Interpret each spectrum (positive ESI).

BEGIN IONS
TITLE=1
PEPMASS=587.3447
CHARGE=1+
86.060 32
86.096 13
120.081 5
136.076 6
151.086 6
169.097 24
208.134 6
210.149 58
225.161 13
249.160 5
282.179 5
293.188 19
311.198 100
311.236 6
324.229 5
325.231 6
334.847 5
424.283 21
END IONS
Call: Best ion formula, uncertain: C31H47N4O7+. Confidence 0.81. Retention time: 6.5 min.
Annotated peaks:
  86.060 C4H8NO+
  86.096 C5H12N+
  120.081 C8H10N+
  136.076 C8H10NO+
  151.086 C8H11N2O+
  169.097 C8H13N2O2+
  210.149 C12H20NO2+
  249.160 C14H21N2O2+
  293.188 C19H23N3+•
  311.198 C16H27N2O4+
  324.229 C17H30N3O3+
Possible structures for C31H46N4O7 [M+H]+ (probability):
  CC=C1NC(=O)C(CC(C)C)NC(=O)C(CC(C)C)OC(=O)C(Cc2ccc(O)cc2)NC(=O)C(C(C)CC)NC1=O (in silico): 0.09
  CC=C1NC(=O)C(C(C)C)N(C)C(=O)C(Cc2ccc(O)cc2)NC(=O)C(CC(C)C)N(C)C(=O)C(C(C)C)OC1=O (in silico): 0.03
  not listed: 0.88

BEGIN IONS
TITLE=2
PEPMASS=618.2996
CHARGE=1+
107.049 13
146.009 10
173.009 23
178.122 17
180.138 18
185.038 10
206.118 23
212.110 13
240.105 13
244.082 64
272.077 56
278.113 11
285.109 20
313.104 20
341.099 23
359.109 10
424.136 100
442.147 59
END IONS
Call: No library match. No formula scored well. Small ions: 173.009 C6H5O6+. Retention time: 6.6 min.

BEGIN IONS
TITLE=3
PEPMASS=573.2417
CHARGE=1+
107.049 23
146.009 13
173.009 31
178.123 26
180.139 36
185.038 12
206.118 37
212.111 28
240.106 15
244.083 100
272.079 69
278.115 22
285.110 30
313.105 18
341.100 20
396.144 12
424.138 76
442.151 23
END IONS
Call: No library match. No formula scored well. Small ions: 107.049 C7H7O+. Retention time: 6.6 min.

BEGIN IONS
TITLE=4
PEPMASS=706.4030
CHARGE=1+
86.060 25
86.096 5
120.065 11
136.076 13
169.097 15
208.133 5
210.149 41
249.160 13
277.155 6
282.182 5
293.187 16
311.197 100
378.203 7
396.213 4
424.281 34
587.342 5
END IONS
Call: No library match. No formula scored well. Small ions: 169.097 C8H13N2O2+, 136.076 C8H10NO+, 120.065 C4H10NO3+, 86.096 C5H12N+, 86.060 C4H8NO+. Retention time: 6.5 min.

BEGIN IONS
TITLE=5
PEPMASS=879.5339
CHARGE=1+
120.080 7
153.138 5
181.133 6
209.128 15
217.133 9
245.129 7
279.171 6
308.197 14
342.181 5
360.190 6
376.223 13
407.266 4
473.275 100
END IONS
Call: Best ion formula, uncertain: C46H71N8O9+. Confidence 0.70. Retention time: 6.6 min.
Annotated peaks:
  120.080 C8H10N+
  153.138 C9H17N2+
  181.133 C10H17N2O+
  209.128 C11H17N2O2+
  217.133 C13H17N2O+
  245.129 C14H17N2O2+
  279.171 C15H23N2O3+
  308.197 C16H26N3O3+
  342.181 C19H24N3O3+

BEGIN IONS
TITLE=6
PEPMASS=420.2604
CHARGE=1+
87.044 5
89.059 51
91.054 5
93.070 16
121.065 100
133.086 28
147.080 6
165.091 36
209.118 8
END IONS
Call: [M+NH4]+ of C20H34O8, probably OCCOCCOCCOCCOCCOCCOCCOc1ccccc1. Confidence 0.78. Retention time: 6.6 min.
Annotated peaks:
  87.044 C4H7O2+
  89.059 C4H9O2+
  91.054 C7H7+
  93.070 C7H9+
  121.065 C8H9O+
  133.086 C6H13O3+
  147.080 C10H11O+
  165.091 C10H13O2+
  209.118 C12H17O3+
Possible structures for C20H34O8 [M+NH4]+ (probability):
  OCCOCCOCCOCCOCCOCCOCCOc1ccccc1: 0.78
  not listed: 0.22

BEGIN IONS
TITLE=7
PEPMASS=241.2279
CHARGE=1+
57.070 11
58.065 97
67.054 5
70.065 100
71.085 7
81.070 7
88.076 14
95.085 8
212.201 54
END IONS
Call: Likely formula C14H28N2O ([M+H]+, ion C14H29N2O+). Confidence 0.86. Retention time: 6.5 min.
Annotated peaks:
  57.070 C4H9+
  58.065 C3H8N+
  67.054 C5H7+
  70.065 C4H8N+
  71.085 C5H11+
  81.070 C6H9+
  88.076 C4H10NO+
  95.085 C7H11+
  212.201 C13H26NO+ (loss of CH3N)

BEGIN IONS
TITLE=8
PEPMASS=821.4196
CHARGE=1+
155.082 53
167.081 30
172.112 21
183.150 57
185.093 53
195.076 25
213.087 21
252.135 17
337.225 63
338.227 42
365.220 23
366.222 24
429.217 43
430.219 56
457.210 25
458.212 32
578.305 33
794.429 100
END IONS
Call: Likely formula C41H56N8O10 ([M+H]+, ion C41H57N8O10+). Confidence 0.84. Retention time: 6.6 min.
Annotated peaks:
  155.082 C7H11N2O2+
  167.081 C8H11N2O2+
  172.112 C12H14N+
  183.150 C10H19N2O+
  185.093 C8H13N2O3+
  195.076 C9H11N2O3+
  213.087 C9H13N2O4+
  252.135 C12H18N3O3+
  429.217 C27H29N2O3+
  578.305 C29H44N3O9+

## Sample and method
Organism or sample type: Burkholderia
Mass spectrometer: Orbitrap ID-X
Extract: butanol
Method: Orbitrap ID-X LC-MS/MS
Medium: M20
Dataset: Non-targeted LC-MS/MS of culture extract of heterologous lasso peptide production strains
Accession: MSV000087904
